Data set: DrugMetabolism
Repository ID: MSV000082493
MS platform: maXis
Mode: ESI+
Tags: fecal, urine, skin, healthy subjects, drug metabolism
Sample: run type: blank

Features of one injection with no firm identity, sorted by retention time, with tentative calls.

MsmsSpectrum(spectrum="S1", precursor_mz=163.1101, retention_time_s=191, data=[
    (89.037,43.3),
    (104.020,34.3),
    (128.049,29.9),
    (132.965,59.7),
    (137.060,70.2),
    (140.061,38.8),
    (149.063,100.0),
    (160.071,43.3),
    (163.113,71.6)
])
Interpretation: Tentative composition C11H15O+. This scan alone may not settle the call. Much of the strong signal is not assigned to this ion.

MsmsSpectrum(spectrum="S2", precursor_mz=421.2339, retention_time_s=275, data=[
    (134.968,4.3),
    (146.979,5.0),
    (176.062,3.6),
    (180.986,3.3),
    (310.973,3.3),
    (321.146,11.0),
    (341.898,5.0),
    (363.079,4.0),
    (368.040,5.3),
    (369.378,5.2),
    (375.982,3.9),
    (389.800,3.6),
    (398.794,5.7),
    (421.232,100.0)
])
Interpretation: [M+Na]+ of C18H39O7P; best candidate, uncertain: Tri(butoxyethyl)phosphate, CCCCOCCOP(=O)(OCCOCCCC)OCCOCCCC.

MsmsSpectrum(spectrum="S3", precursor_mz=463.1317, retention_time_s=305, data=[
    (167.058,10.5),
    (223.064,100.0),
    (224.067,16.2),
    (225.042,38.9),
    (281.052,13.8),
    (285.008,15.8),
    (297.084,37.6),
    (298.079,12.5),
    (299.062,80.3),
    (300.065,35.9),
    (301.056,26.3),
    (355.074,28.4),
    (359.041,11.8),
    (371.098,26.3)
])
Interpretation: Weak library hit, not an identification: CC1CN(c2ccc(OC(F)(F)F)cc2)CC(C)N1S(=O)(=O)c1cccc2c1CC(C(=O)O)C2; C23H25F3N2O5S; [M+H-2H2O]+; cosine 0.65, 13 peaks. No confident formula.

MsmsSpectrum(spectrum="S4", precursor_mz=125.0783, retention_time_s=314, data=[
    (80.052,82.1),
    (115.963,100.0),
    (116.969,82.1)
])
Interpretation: Reads as inorganic or metal-containing ion. This scan alone may not settle the call.

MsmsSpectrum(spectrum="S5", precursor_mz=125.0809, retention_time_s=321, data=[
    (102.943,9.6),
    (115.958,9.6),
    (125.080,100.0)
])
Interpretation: Reads as inorganic or metal-containing ion. This scan alone may not settle the call.

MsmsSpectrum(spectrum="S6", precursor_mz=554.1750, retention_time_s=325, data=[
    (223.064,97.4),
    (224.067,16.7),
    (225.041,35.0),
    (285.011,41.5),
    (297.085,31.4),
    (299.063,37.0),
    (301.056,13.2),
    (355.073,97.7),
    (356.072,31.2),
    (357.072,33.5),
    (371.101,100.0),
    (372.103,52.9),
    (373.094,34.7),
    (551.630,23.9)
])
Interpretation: Reads as siloxane background ion.

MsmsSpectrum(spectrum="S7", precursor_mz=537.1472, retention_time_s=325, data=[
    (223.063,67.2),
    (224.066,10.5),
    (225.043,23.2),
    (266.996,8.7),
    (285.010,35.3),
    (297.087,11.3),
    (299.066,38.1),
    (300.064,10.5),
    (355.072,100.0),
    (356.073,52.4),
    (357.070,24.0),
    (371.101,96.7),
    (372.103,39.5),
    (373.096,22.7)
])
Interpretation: Reads as siloxane background ion.

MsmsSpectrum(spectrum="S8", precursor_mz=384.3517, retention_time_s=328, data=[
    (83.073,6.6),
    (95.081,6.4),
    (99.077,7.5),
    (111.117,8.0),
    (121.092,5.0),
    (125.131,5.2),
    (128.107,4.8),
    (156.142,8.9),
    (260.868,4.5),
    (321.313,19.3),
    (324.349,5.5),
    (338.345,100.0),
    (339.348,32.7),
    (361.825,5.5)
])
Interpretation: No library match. No confident formula. Precursor loses CH2O2 to 338.345.

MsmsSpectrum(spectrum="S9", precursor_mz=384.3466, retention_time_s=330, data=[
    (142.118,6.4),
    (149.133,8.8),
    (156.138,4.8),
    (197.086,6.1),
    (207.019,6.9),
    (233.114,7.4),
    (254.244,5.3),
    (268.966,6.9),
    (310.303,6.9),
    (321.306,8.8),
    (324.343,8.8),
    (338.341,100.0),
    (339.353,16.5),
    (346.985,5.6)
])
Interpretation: Tentative composition C23H46NO3+.
Fragment ions: 149.133: C11H17+ | 156.138: C9H18NO+ | 338.341: C22H44NO+ loss of CH2O2

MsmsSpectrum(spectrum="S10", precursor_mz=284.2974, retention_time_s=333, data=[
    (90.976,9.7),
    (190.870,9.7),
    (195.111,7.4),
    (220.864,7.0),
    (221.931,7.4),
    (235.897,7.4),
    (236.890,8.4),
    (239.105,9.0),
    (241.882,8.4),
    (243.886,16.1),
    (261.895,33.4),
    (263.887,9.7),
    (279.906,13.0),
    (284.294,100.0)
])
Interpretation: Tentative composition C18H38NO+. This scan alone may not settle the call.

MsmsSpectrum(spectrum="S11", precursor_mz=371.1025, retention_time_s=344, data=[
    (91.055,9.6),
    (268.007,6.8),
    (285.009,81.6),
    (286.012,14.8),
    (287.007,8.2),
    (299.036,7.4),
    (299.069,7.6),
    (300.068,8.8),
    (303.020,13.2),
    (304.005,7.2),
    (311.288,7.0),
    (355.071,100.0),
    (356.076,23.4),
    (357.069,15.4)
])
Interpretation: Reads as siloxane background ion.

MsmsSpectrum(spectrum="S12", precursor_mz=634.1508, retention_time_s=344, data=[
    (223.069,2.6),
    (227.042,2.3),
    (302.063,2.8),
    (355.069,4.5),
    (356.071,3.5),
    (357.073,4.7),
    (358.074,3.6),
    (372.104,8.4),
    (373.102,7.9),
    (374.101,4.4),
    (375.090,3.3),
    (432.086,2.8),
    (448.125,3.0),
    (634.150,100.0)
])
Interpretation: Tentative composition C27H30NaO16+. The selected precursor is its M+1 isotope peak.

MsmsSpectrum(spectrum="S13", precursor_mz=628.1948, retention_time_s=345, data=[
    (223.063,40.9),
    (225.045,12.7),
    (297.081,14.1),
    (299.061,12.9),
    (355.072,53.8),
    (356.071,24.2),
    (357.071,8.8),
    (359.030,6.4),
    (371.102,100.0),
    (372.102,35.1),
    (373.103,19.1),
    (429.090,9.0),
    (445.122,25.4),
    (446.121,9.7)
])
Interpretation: Reads as siloxane background ion.

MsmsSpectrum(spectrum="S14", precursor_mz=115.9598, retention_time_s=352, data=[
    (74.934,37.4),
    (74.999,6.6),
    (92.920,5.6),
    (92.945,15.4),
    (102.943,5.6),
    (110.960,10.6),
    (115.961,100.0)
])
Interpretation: Reads as inorganic or metal-containing ion.

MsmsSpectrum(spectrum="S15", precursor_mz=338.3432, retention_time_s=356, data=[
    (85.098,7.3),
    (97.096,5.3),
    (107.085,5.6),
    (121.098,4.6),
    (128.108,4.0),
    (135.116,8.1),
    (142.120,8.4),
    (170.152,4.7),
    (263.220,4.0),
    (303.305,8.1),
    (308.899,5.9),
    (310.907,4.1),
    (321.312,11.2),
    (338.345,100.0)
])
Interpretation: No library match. Ranked ion formulas (unconfirmed): C22H44NO+ 0.40. Precursor loses H2O + NH3 to 303.305.

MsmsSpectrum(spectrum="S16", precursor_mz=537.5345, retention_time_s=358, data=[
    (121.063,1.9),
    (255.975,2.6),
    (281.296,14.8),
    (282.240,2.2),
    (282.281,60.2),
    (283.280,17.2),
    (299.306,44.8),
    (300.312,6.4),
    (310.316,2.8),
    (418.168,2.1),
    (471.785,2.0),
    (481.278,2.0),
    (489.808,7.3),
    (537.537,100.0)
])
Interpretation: The ion is C34H69N2O2+. This scan alone may not settle the call.

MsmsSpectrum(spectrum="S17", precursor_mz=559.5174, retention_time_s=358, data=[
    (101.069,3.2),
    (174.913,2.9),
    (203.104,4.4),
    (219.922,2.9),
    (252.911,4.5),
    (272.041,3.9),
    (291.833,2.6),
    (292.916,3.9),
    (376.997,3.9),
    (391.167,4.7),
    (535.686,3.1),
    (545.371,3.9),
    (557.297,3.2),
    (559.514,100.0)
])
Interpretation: Tentative composition C34H68N2NaO2+. Another ion of the same compound would help confirm this.

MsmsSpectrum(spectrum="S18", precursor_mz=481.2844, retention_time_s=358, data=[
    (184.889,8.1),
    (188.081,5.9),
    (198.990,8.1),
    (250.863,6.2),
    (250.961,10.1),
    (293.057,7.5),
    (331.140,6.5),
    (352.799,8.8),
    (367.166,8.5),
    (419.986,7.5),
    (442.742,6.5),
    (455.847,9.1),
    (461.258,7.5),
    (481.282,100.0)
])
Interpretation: The ion is C28H43NaO3P+. Another ion of the same compound would help confirm this.

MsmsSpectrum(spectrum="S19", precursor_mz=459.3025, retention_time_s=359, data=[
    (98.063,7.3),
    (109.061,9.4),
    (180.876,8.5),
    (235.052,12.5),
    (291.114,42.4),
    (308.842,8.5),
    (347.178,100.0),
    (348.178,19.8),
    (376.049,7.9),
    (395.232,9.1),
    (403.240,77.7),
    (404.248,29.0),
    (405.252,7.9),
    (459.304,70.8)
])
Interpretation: [M+H]+ of C28H43O3P; best candidate, uncertain: bis(2,4-ditert-butylphenyl) hydrogen phosphite, CC(C)(C)c1ccc(OP(O)Oc2ccc(C(C)(C)C)cc2C(C)(C)C)c(C(C)(C)C)c1. Class: Benzene and substituted derivatives.
Fragment ions: 291.114: C16H20O3P+ loss of C12H24 | 347.178: C20H28O3P+ loss of C8H16 | 403.240: C24H36O3P+ loss of C4H8 | 459.304: precursor
Chance of each structure for C28H43O3P [M+H]+: bis(2,4-ditert-butylphenyl) hydrogen phosphite, CC(C)(C)c1ccc(OP(O)Oc2ccc(C(C)(C)C)cc2C(C)(C)C)c(C(C)(C)C)c1: 51% | bis(2,6-ditert-butylphenyl) hydrogen phosphite, CC(C)(C)c1cccc(C(C)(C)C)c1OP(O)Oc1c(C(C)(C)C)cccc1C(C)(C)C: 3% | not listed: 46%

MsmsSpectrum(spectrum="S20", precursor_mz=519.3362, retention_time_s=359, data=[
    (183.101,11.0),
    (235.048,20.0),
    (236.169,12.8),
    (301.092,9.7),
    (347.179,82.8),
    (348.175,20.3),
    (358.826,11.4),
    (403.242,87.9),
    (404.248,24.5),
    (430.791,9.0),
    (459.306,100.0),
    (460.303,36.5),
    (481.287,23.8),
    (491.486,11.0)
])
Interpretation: Tentative composition C30H49NO4P+. The selected precursor is its M+1 isotope peak.

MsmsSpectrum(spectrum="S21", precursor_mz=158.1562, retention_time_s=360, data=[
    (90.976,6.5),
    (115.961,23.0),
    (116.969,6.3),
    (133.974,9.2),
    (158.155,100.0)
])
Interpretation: Reads as inorganic or metal-containing ion. This scan alone may not settle the call.

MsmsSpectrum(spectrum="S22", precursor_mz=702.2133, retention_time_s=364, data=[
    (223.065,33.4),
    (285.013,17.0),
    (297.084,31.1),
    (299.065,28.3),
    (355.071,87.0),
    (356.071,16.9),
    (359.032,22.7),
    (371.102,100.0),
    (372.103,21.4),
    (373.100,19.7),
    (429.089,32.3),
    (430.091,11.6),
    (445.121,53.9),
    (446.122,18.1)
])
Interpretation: Reads as siloxane background ion.

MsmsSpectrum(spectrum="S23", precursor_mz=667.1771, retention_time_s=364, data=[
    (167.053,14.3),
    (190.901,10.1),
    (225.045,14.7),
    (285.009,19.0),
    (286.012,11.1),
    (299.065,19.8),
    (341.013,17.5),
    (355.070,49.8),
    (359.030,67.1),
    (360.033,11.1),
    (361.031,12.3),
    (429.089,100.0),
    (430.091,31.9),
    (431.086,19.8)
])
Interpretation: Reads as siloxane background ion.

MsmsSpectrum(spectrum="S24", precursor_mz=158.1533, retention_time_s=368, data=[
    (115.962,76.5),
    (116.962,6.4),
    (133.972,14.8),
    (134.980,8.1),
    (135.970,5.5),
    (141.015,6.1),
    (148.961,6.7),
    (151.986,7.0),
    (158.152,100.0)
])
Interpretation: Tentative composition C9H20NO+. This scan alone may not settle the call.

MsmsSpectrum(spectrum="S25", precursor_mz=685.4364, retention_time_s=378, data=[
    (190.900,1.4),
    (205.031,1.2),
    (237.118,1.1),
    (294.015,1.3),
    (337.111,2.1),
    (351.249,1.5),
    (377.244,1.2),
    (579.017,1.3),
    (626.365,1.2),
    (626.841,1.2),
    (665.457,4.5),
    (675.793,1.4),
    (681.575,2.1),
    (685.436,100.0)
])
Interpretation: The ion is C42H63NaO4P+. Another ion of the same compound would help confirm this.

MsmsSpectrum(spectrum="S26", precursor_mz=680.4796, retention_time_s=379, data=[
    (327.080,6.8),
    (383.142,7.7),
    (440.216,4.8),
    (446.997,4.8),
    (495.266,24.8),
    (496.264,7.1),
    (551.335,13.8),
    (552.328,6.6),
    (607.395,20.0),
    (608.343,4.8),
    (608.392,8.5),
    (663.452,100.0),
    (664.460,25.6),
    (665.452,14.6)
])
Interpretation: [M+NH4]+ of C42H63O4P; best candidate, uncertain: Tris(2,4-di-tert-butylphenyl)phosphate, CC(C)(C)c1ccc(OP(=O)(Oc2ccc(C(C)(C)C)cc2C(C)(C)C)Oc2ccc(C(C)(C)C)cc2C(C)(C)C)c(C(C)(C)C)c1.
Fragment ions: 383.142: C22H24O4P+ | 495.266: C30H40O4P+ loss of C12H27N | 607.395: C38H56O4P+ loss of C4H11N | 663.452: C42H64O4P+ loss of NH3
Chance of each structure for C42H63O4P [M+NH4]+: Tris(2,4-di-tert-butylphenyl)phosphate, CC(C)(C)c1ccc(OP(=O)(Oc2ccc(C(C)(C)C)cc2C(C)(C)C)Oc2ccc(C(C)(C)C)cc2C(C)(C)C)c(C(C)(C)C)c1: 60% | not listed: 40%

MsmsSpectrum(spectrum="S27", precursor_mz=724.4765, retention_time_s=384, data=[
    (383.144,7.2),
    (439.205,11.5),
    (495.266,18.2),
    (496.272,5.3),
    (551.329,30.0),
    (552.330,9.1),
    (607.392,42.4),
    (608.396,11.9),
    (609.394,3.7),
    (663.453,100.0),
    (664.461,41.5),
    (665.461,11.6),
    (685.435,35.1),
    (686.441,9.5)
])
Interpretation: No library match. Ranked ion formulas (unconfirmed): C36H71NO11P+ 0.10.

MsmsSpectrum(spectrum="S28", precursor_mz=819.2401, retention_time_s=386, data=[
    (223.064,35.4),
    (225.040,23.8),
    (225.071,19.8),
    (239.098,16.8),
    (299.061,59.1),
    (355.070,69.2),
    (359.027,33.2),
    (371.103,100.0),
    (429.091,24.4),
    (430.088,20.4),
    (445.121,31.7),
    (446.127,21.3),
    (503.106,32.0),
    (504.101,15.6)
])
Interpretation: Reads as siloxane background ion. This scan alone may not settle the call.

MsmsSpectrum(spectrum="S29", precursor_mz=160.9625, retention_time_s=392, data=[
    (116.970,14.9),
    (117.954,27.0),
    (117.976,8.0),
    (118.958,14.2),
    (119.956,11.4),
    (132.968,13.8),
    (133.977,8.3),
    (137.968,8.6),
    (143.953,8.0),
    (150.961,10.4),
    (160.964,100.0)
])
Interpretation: Reads as inorganic or metal-containing ion. This scan alone may not settle the call.
